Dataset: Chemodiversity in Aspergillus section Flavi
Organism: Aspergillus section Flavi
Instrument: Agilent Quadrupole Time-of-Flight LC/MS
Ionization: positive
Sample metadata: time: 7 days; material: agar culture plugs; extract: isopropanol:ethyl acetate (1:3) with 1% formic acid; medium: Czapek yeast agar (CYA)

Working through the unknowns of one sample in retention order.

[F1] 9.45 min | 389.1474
389.147|1000 <C21H22N2NaO4+ (precursor)>
226.122|633 <C15H16NO+>
165.081|402
280.096|394 <C17H14NO3+>
214.047|289 <C10H9NNaO3+>
204.048|244
311.136|235
56.048|216 <C3H6N+>
371.135|210 <C21H20N2NaO3+ (H2O lost)>
288.879|207
Annotation: Tentative composition C21H22N2NaO4+. A better scan would help confirm this. Estimated probability 0.72.

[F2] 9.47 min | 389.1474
389.145|1000 <C21H22N2NaO4+ (precursor)>
130.990|223
121.064|215 <C8H9O+>
212.117|207 <C13H17NaO+•>
305.124|174 <C17H18N2NaO2+ (C4H4O2 lost)>
301.103|168
230.013|146
185.053|140 <C5H10N2NaO4+>
71.012|136 <C3H3O2+>
226.042|123
Annotation: Tentative composition C21H22N2NaO4+. A better scan would help confirm this. Estimated probability 0.72.

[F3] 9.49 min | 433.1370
222.054|1000 <C14H8NO2+>
152.044|632
83.048|583 <C5H7O+>
264.098|549 <C15H15NNaO2+>
263.089|540 <C12H16NaO5+>
228.062|461 <C11H11NNaO3+>
150.067|390 <C9H10O2+•>
155.903|364
242.831|318
221.041|288 <C9H10NaO5+>
Annotation: Tentative composition C22H22N2NaO6+. A better scan would help confirm this. Estimated probability 0.69.

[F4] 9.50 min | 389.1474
389.146|1000 <C21H22N2NaO4+ (precursor)>
371.136|587 <C21H20N2NaO3+ (H2O lost)>
198.124|276 <C12H17NNa+>
229.070|252 <C11H12NNaO3+•>
69.070|231 <C5H9+>
226.120|219 <C13H17NNaO+>
306.128|181
305.126|174
228.031|172
123.043|169
Annotation: Tentative composition C21H22N2NaO4+. A better scan would help confirm this. Estimated probability 0.72.

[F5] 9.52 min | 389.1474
389.148|1000 <C21H22N2NaO4+ (precursor)>
371.137|554 <C21H20N2NaO3+ (H2O lost)>
160.075|248 <C10H10NO+>
343.144|188
275.115|146 <C16H16N2NaO+>
264.091|104
303.108|97 <C17H16N2NaO2+ (C4H6O2 lost)>
305.117|96 <C20H17O3+ (CH5N2NaO lost)>
248.091|87 <C13H14NO4+>
67.018|83 <C4H3O+>
Annotation: Tentative composition C21H22N2NaO4+. A better scan would help confirm this. Estimated probability 0.65.

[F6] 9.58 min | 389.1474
389.148|1000 <C21H22N2NaO4+ (precursor)>
371.136|278 <C21H20N2NaO3+ (H2O lost)>
160.076|173 <C10H10NO+>
277.129|162 <C16H18N2NaO+>
156.067|106 <C10H8N2+•>
292.083|97
197.083|96 <C13H11NO+•>
305.123|96 <C17H18N2NaO2+ (C4H4O2 lost)>
179.995|91
229.040|79
Annotation: Tentative composition C21H22N2NaO4+. A better scan would help confirm this. Estimated probability 0.65.

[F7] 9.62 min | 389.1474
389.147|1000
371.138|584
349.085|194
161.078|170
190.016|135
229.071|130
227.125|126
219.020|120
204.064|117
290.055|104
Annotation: Tentative composition C21H22N2NaO4+. A better scan would help confirm this.

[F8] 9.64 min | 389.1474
389.145|1000 <C21H22N2NaO4+ (precursor)>
371.137|649 <C21H20N2NaO3+ (H2O lost)>
229.069|379 <C11H12NNaO3+•>
43.053|369
186.090|343 <C12H12NO+>
161.008|328 <C6H4NNaO3+•>
347.138|216
279.107|201
305.123|195
206.040|194
Annotation: Tentative composition C21H22N2NaO4+. A better scan would help confirm this. Estimated probability 0.71.

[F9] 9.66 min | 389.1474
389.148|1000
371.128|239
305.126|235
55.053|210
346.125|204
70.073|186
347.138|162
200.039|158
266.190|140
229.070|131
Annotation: Tentative composition C21H22N2NaO4+. A better scan would help confirm this.

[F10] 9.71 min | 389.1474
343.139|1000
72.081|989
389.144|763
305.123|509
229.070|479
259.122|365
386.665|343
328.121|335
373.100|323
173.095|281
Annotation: Ion formula C21H22N2NaO4+; adduct and structure open. This ion alone may not settle the call.

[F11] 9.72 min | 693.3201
346.155|1000 <C21H20N3O2+>
130.065|296 <C9H8N+>
255.099|286 <C12H11N6O+>
318.160|262 <C20H20N3O+>
157.075|239 <C10H9N2+>
134.096|100 <C9H12N+>
348.170|53 <C21H22N3O2+>
Annotation: Tentatively Ditryptophenaline, CN1C(=O)C2CC3(C45CC6C(=O)N(C)C(Cc7ccccc7)C(=O)N6C4Nc4ccccc45)c4ccccc4NC3N2C(=O)C1Cc1ccccc1 or a related isomer (C42H40N6O4, [M+H]+). Class: Indoles and derivatives. Estimated probability 0.50.
Ranked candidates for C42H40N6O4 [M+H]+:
- Ditryptophenaline, CN1C(=O)C2CC3(C45CC6C(=O)N(C)C(Cc7ccccc7)C(=O)N6C4Nc4ccccc45)c4ccccc4NC3N2C(=O)C1Cc1ccccc1 0.41
- CN1C(=O)C(Cc2cn(C34CC5C(=O)N(C)C(Cc6ccccc6)C(=O)N5C3Nc3ccccc34)c3ccccc23)NC(=O)C1Cc1ccccc1 0.20
- CN1C(=O)C(Cc2c[nH]c3cc(C45CC6C(=O)N(C)C(Cc7ccccc7)C(=O)N6C4Nc4ccccc45)ccc23)NC(=O)C1Cc1ccccc1 0.05
- something else 0.34

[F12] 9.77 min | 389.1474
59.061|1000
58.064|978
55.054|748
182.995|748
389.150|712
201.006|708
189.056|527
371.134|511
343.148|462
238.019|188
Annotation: Low-mass fragments fit 58.064 C3H8N+, 55.054 C4H7+.

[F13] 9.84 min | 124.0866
42.034|1000 <C2H4N+ (C4H6N2 lost)>
66.033|124 <C4H4N+ (C2H6N2 lost)>
Annotation: Likely formula C6H9N3 ([M+H]+, ion C6H10N3+). Estimated probability 0.81.
Ranked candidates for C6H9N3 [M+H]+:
- 2,4,6-trimethyl-1,3,5-triazine, Cc1nc(C)nc(C)n1 0.18
- something else 0.82

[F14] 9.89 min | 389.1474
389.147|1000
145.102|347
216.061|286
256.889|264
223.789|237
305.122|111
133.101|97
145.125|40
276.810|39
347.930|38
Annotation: Ion formula C21H22N2NaO4+; adduct and structure open. This ion alone may not settle the call.

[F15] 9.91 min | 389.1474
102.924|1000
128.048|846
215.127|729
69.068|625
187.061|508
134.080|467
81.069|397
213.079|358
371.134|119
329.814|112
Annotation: Ion formula C21H22N2NaO4+; adduct and structure open. This ion alone may not settle the call.

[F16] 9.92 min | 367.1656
160.076|1000 <C10H10NO+>
184.077|299
190.087|157 <C11H12NO2+>
226.122|151 <C15H16NO+>
192.066|127 <C10H10NO3+>
148.075|108 <C9H10NO+>
214.123|104 <C14H16NO+>
182.080|100 <C9H12NO3+>
185.082|84
108.044|80 <C6H6NO+>
Annotation: Tentative composition C21H23N2O4+. Estimated probability 0.65.

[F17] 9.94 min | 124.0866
42.033|1000 <C2H4N+ (C4H6N2 lost)>
83.062|161
41.039|102 <C3H5+ (C3H5N3 lost)>
66.032|44
Annotation: Likely formula C6H9N3 ([M+H]+, ion C6H10N3+). Estimated probability 0.86.
Ranked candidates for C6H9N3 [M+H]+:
- 2,4,6-trimethyl-1,3,5-triazine, Cc1nc(C)nc(C)n1 0.31
- something else 0.69

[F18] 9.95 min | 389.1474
43.053|1000
182.058|659 <C10H9NNaO+>
199.111|641 <C14H15O+>
389.148|559 <C21H22N2NaO4+ (precursor)>
223.831|520
67.055|426 <C5H7+>
226.119|376 <C13H17NNaO+>
211.209|295
87.926|208
Annotation: Likely formula C21H22N2O4 ([M+Na]+, ion C21H22N2NaO4+). Class: Isoindoles and derivatives. This ion alone may not settle the call. Estimated probability 0.91.

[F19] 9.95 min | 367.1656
160.076|1000 <C10H10NO+>
226.122|297 <C15H16NO+>
158.096|197 <C11H12N+>
148.074|137 <C9H10NO+>
210.090|137 <C14H12NO+>
184.075|136 <C12H10NO+>
238.123|128 <C16H16NO+>
262.122|95 <C18H16NO+>
198.089|92
190.085|87 <C11H12NO2+>
Annotation: Likely formula C21H22N2O4 ([M+H]+, ion C21H23N2O4+). Estimated probability 0.90.
Ranked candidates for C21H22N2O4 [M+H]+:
- Speradine a, CC(=O)C1=C(O)C2C3C4C(=O)N(C)c5cccc(c54)CC3C(C)(C)N2C1=O 0.42
- something else 0.58

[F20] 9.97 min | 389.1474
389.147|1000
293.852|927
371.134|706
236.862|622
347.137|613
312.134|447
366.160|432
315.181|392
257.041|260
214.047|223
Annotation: Ion formula C21H22N2NaO4+; adduct and structure open. This ion alone may not settle the call.

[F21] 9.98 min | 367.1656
160.075|1000 <C10H10NO+>
226.122|246 <C15H16NO+>
148.075|181 <C9H10NO+>
210.089|170 <C11H14O4+•>
237.100|166 <C15H13N2O+>
162.091|158 <C10H12NO+>
266.118|140 <C17H16NO2+>
190.084|129
238.122|114 <C16H16NO+>
202.083|111
Annotation: Likely formula C21H22N2O4 ([M+H]+, ion C21H23N2O4+). Estimated probability 0.73.

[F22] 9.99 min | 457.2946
81.070|1000 <C6H9+>
95.085|988 <C7H11+>
161.096|862 <C11H13O+>
109.100|834 <C8H13+>
189.090|765 <C12H13O2+>
93.069|666 <C7H9+>
149.097|546 <C10H13O+>
107.084|477
253.157|387 <C18H21O+>
145.101|383 <C11H13+>
Annotation: Tentative composition C28H41O5+. Estimated probability 0.75.

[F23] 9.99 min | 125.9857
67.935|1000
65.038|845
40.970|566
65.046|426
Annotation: Reads as inorganic or metal-containing ion. A better scan would help confirm this. Estimated probability 0.57.

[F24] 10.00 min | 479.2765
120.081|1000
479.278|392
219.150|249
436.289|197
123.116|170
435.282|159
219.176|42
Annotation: Low-mass fragments fit 123.116 C9H15+, 120.081 C8H10N+. Commonly read as 120.081 (phenylalanine immonium), though other structures fit.

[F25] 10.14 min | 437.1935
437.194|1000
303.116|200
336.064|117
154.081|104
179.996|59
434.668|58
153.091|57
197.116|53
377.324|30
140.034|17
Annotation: Tentative composition C24H30NaO6+. A better scan would help confirm this.

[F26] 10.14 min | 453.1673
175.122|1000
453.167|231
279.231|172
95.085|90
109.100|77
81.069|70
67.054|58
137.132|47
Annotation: Low-mass fragments fit 95.085 C7H11+, 81.069 C6H9+, 67.054 C5H7+.

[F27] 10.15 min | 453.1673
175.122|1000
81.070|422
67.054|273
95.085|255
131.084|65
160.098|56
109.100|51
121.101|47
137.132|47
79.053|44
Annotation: Low-mass fragments fit 131.084 C10H11+, 109.100 C8H13+, 95.085 C7H11+, 81.070 C6H9+, 67.054 C5H7+. Ranked ion formulas (unconfirmed): C21H29N2O7S+, score 0.09.

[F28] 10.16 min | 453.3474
175.123|1000 <C11H15N2+>
279.232|171 <C18H31O2+>
95.085|120 <C7H11+>
81.070|105 <C6H9+>
67.054|67 <C5H7+>
109.101|67 <C8H13+>
123.117|59 <C9H15+>
137.132|54 <C10H17+>
Annotation: Tentative composition C29H45N2O2+. Estimated probability 0.82.

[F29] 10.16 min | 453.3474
175.122|1000 <C11H15N2+>
67.054|638 <C5H7+>
81.070|375 <C6H9+>
95.086|316 <C7H11+>
93.070|135 <C7H9+>
55.054|64 <C4H7+>
69.070|59 <C5H9+>
123.117|52 <C9H15+>
41.038|42 <C3H5+>
Annotation: Tentative composition C29H45N2O2+. A better scan would help confirm this. Estimated probability 0.80.

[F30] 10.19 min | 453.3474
175.122|1000 <C11H15N2+>
453.347|709 <C29H45N2O2+ (precursor)>
279.233|154 <C18H31O2+>
Annotation: Tentative composition C29H45N2O2+. Estimated probability 0.82.

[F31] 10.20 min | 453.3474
175.122|1000 <C11H15N2+>
279.232|166 <C18H31O2+>
81.070|116 <C6H9+>
95.085|110 <C7H11+>
137.132|53 <C10H17+>
109.100|45 <C8H13+>
Annotation: Tentative composition C29H45N2O2+. Estimated probability 0.82.

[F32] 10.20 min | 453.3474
175.122|1000 <C11H15N2+>
95.085|473 <C7H11+>
81.069|387 <C6H9+>
67.054|262 <C5H7+>
93.070|177 <C7H9+>
173.134|105
55.054|104 <C4H7+>
79.054|84 <C6H7+>
159.116|83 <C12H15+>
159.092|60 <C10H11N2+>
Annotation: Tentative composition C29H45N2O2+. A better scan would help confirm this. Estimated probability 0.80.

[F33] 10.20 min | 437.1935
251.125|1000 <C12H20NaO4+>
437.191|812 <C24H30NaO6+ (precursor)>
124.989|645
263.126|302
94.066|248
187.022|169 <C7H7O6+>
201.095|128
125.015|61
329.076|59
Annotation: Tentative composition C24H30NaO6+. A better scan would help confirm this. Estimated probability 0.69.

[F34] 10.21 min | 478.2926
95.085|1000 <C7H11+>
67.054|916 <C5H7+>
55.054|838 <C4H7+>
81.070|799 <C6H9+>
69.070|780 <C5H9+>
57.033|709 <C3H5O+>
93.069|404 <C7H9+>
83.085|374 <C6H11+>
79.054|355 <C6H7+>
109.102|244 <C8H13+>
Annotation: Likely formula C23H44NO7P ([M+H]+, ion C23H45NO7P+). Class: Glycerophospholipids. Estimated probability 0.89.
